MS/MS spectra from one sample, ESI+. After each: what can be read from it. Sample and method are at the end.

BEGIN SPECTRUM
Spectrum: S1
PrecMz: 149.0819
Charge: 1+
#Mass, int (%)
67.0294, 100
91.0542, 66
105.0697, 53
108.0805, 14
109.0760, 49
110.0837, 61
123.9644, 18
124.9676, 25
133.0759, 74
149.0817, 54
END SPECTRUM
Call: Ion formula C7H9N4+; adduct and structure open. Elutes at 11.3 min.

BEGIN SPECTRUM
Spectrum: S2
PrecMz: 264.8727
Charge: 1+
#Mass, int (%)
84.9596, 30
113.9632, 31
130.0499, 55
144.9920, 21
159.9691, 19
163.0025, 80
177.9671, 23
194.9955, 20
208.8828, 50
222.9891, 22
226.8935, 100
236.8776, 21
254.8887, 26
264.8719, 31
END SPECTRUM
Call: Reads as inorganic or metal-containing ion. A better scan would help confirm this. (p = 0.76). Elutes at 12.1 min.

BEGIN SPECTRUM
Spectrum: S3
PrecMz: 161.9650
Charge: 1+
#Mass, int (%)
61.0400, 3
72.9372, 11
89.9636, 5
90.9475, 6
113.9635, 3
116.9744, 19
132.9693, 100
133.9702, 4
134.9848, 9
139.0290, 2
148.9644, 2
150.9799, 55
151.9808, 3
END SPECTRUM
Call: Reads as inorganic or metal-containing ion. (p = 0.80). Elutes at 12.2 min.

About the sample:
Organism: Homo sapiens
Instrument: Q Exactive
Preparation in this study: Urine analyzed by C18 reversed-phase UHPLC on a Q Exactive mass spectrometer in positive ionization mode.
Clinical group: type 1 diabetes
Method: C18 RP-UHPLC positive mode, Q Exactive
Material: urine
Title: SEED Grants - - Urine
MassIVE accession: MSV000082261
